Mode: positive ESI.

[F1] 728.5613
{294.3153 : 21 | 307.2998 : 29 (C21H39O+) | 337.2738 : 661 (C21H37O3+) | 339.2895 : 33 (C21H39O3+) | 390.2764 : 15 | 392.2927 : 333 | 460.2828 : 48 (C23H43NO6P+) | 466.3273 : 13 | 587.5402 : 197 (C39H71O3+) | 599.5039 : 47 (C39H67O4+) | 617.5163 : 30 | 634.5430 : 26 | 710.5484 : 25 | 728.5580 : 1000 (precursor)}
-> A weak lead: PE O-36:3, C41H78NO7P, [M+H]+. RT = 435 s

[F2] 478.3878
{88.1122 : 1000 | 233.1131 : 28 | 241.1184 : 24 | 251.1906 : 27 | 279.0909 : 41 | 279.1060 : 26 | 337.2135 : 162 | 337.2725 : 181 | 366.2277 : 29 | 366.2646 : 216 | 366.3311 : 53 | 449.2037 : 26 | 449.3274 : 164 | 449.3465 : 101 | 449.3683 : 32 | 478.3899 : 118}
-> Fragments with one fitting formula: 88.1122 C5H14N+. Formula candidates: C29H52NO4+ 0.34. RT = 438 s

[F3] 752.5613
{203.1808 : 17 | 269.2277 : 12 | 279.1149 : 15 | 280.1177 : 19 | 281.1196 : 13 | 294.3165 : 11 | 307.3004 : 14 | 336.1799 : 10 | 337.1859 : 11 | 361.2743 : 314 (C23H37O3+) | 392.2928 : 197 | 484.2852 : 28 (C25H43NO6P+) | 607.3231 : 417 | 611.5406 : 100 (C41H71O3+) | 675.5675 : 46 | 734.5620 : 13 | 752.5609 : 1000 (precursor)}
-> Composition C43H79NO7P+; not identified further. Class: Glycerophospholipids. RT = 438 s

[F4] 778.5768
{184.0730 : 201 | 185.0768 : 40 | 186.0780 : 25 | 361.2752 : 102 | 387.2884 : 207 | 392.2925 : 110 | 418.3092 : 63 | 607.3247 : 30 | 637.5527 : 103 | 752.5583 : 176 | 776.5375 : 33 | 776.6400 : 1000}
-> Ion formula probably C45H81NO7P+. This scan alone may not settle the call. RT = 439 s

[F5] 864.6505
{184.0732 : 522 (C5H15NO4P+) | 814.6350 : 1000 (C46H89NO8P+ (C4H2 lost)) | 864.6492 : 920 (precursor)}
-> C50H91NO8P+; most likely C50H90NO8P as [M+H]+. No structure assigned. Class: Glycerophospholipids. RT = 439 s

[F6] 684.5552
{523.4731 : 71 (C33H63O4+) | 523.4914 : 42 | 558.5043 : 22 | 599.5041 : 203 (C39H67O4+ (C4H7NO lost)) | 605.3162 : 47 | 617.5176 : 300 | 622.3102 : 22 | 623.3317 : 44 | 639.4936 : 1000 (C41H67O5+ (C2H7N lost)) | 649.5202 : 41 (C43H69O4+ (H2O + NH3 lost)) | 665.4719 : 20 | 665.5156 : 30 | 667.5155 : 28 | 684.5552 : 55 (precursor)}
-> Ion formula probably C43H74NO5+. Class: Glycerolipids. This scan alone may not settle the call. RT = 440 s

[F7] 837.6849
{184.0732 : 667 (C5H15NO4P+) | 654.5530 : 87 | 778.5444 : 176 | 781.6540 : 43 (C46H90N2O5P+ (C3H4O lost)) | 799.6685 : 1000 (C46H92N2O6P+ (C3H2 lost))}
-> Probably SM 44:4;O2, C49H93N2O6P, as [M+H]+. RT = 441 s

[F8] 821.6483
{612.5703 : 55 | 638.5863 : 99 | 736.5651 : 92 (C41H80NNaO6P+ (C5H11N lost)) | 762.5805 : 196 (C43H82NNaO6P+ (C3H9N lost)) | 763.6083 : 9 | 795.6386 : 206 | 819.0305 : 6 | 821.6520 : 1000 (precursor)}
-> Ion formula probably C46H91N2NaO6P+. This scan alone may not settle the call. RT = 443 s

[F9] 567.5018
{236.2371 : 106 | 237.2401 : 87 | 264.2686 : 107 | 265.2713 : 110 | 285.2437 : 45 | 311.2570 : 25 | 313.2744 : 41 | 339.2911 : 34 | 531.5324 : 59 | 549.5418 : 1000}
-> Composition C35H67O5+; not identified further. Much of the strong signal is not assigned to this ion. RT = 447 s

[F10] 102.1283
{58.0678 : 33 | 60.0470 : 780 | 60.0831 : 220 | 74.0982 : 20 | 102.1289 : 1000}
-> Ion formula probably C6H16N+. RT = 450 s

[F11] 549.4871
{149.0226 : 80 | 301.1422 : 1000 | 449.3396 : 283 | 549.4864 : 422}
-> Ion formula probably C35H65O4+. Another ion of the same compound would help confirm this. RT = 451 s

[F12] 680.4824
{439.2031 : 45 (C26H32O4P+) | 495.2660 : 193 (C30H40O4P+) | 551.3284 : 232 (C34H48O4P+) | 607.3904 : 328 (C38H56O4P+ (C4H11N lost)) | 663.4519 : 1000 (C42H64O4P+ (NH3 lost)) | 680.4815 : 128 (precursor)}
-> [M+NH4]+ of C42H63O4P, probably Tris(2,4-di-tert-butylphenyl)phosphate, CC(C)(C)c1ccc(OP(=O)(Oc2ccc(C(C)(C)C)cc2C(C)(C)C)Oc2ccc(C(C)(C)C)cc2C(C)(C)C)c(C(C)(C)C)c1. Class: Organic phosphoric acids and derivatives. RT = 453 s.
Candidates for C42H63O4P [M+NH4]+, with the chance of each: Tris(2,4-di-tert-butylphenyl)phosphate, CC(C)(C)c1ccc(OP(=O)(Oc2ccc(C(C)(C)C)cc2C(C)(C)C)Oc2ccc(C(C)(C)C)cc2C(C)(C)C)c(C(C)(C)C)c1 (0.73); tris(3,5-ditert-butylphenyl) phosphate, CC(C)(C)c1cc(OP(=O)(Oc2cc(C(C)(C)C)cc(C(C)(C)C)c2)Oc2cc(C(C)(C)C)cc(C(C)(C)C)c2)cc(C(C)(C)C)c1 (0.04); other (0.23)

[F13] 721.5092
{59.0632 : 64 | 383.1403 : 13 | 439.2039 : 55 (C26H32O4P+) | 495.2661 : 218 (C30H40O4P+) | 551.3291 : 232 (C34H48O4P+) | 607.3924 : 262 (C38H56O4P+) | 663.4549 : 534 (C42H64O4P+ (C2H6N2 lost)) | 680.4799 : 28 (C42H67NO4P+ (C2H3N lost)) | 721.5065 : 1000 (precursor)}
-> Ion formula probably C44H70N2O4P+. Another ion of the same compound would help confirm this. RT = 454 s

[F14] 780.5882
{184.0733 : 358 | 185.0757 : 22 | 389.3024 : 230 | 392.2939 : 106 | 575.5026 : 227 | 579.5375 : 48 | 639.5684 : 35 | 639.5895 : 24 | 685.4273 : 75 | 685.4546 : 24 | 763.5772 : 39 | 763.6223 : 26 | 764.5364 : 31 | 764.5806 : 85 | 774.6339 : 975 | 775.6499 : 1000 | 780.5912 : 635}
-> Composition C45H83NO7P+; not identified further. This scan alone may not settle the call. Much of the strong signal is not assigned to this ion. RT = 456 s

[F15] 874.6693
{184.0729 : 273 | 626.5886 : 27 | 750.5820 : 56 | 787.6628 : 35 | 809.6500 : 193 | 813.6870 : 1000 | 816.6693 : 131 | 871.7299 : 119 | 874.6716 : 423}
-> Ion formula probably C52H93NO7P+. RT = 457 s

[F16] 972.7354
{184.0717 : 52 | 264.2680 : 69 (C18H34N+) | 282.2828 : 28 | 441.2831 : 30 | 604.6021 : 127 (C40H78NO2+) | 612.6071 : 26 | 622.6160 : 22 | 626.5817 : 23 | 630.6201 : 277 (C42H80NO2+) | 648.6283 : 46 (C42H82NO3+) | 750.5775 : 49 | 787.6711 : 56 | 792.6813 : 23 | 809.6504 : 137 (C48H89O9+) | 813.6831 : 1000 (C48H93O9+) | 816.6647 : 275 | 871.7358 : 100 | 874.6741 : 865 (C52H92NO9+ (C2H10O4 lost)) | 928.7130 : 140 (C52H98NO12+ (C2H4O lost)) | 946.7240 : 151 (C52H100NO13+ (C2H2 lost)) | 954.7280 : 269 (C54H100NO12+ (H2O lost)) | 972.7301 : 538 (precursor)}
-> Probably Hex2Cer 42:2;O2, C54H101NO13, as [M+H]+. RT = 457 s

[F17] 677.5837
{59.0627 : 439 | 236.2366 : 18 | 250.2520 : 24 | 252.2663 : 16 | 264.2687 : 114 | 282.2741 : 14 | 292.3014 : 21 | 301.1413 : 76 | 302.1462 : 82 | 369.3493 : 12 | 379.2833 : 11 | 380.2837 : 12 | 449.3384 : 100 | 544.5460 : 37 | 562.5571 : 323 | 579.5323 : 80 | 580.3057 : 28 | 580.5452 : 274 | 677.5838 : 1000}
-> Reads as inorganic or metal-containing ion. This scan alone may not settle the call. RT = 462 s

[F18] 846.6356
{184.0725 : 74 | 185.0756 : 9 | 562.5545 : 17 | 579.5353 : 13 | 580.5446 : 14 | 641.5873 : 11 | 663.5694 : 35 | 677.5785 : 143 | 787.5624 : 189 (C45H81NaO7P+ (C3H9N lost)) | 787.6588 : 23 | 788.5984 : 16 | 788.6711 : 351 | 846.6381 : 1000 (precursor)}
-> Ion formula probably C48H90NNaO7P+. Another ion of the same compound would help confirm this. RT = 462 s

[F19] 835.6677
{184.0735 : 44 | 652.6017 : 131 | 776.5950 : 274 (C44H84NNaO6P+ (C3H9N lost)) | 827.7020 : 211 | 833.0034 : 13 | 835.6677 : 1000 (precursor)}
-> C47H93N2NaO6P+; most likely C47H93N2O6P as [M+Na]+. No structure assigned. Class: Sphingolipids. RT = 465 s

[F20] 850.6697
{184.0730 : 111 (C5H15NO4P+) | 652.6027 : 158 (C44H78NO2+) | 667.6138 : 12 | 776.5961 : 222 (C46H83NO6P+ (C4H10O lost)) | 791.6136 : 26 | 835.6698 : 450 | 850.6721 : 1000 (precursor)}
-> Ion formula probably C50H93NO7P+. This scan alone may not settle the call. RT = 465 s

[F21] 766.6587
{184.0749 : 30 (C12H10NO+) | 236.2372 : 11 | 252.2676 : 13 | 264.2684 : 161 (C18H34N+) | 282.2781 : 10 | 313.2742 : 130 (C19H37O3+) | 369.3504 : 18 (C27H45+) | 551.5032 : 393 (C35H67O4+) | 569.5026 : 12 | 574.5924 : 12 | 581.5383 : 13 | 586.5326 : 44 (C39H70O3+•) | 586.5859 : 84 | 588.6164 : 12 | 604.6024 : 23 (C40H78NO2+) | 703.5749 : 138 | 766.6544 : 1000 (precursor)}
-> Probably HexCer 40:1;O2, C46H89NO8, as [M+H-H2O]+. RT = 471 s

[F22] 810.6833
{184.0731 : 53 | 264.2688 : 219 (C18H34N+) | 282.2801 : 23 | 604.6060 : 24 | 612.6081 : 129 (C42H78NO+) | 614.6227 : 21 | 624.6279 : 24 | 630.6197 : 454 (C42H80NO2+) | 648.6298 : 74 (C42H82NO3+) | 748.6188 : 70 | 751.5781 : 20 | 766.6537 : 84 (C46H88NO7+ (C2H4O lost)) | 784.6680 : 30 | 792.6738 : 1000 (C48H90NO7+ (H2O lost)) | 807.5768 : 30 | 807.6741 : 491 | 810.6756 : 751 (precursor)}
-> A weak lead: HexCer 42:2;O2, C48H91NO8, [M+H]+. RT = 472 s

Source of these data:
Method: QTOF positive mode
Run type: pooled QC
Dataset: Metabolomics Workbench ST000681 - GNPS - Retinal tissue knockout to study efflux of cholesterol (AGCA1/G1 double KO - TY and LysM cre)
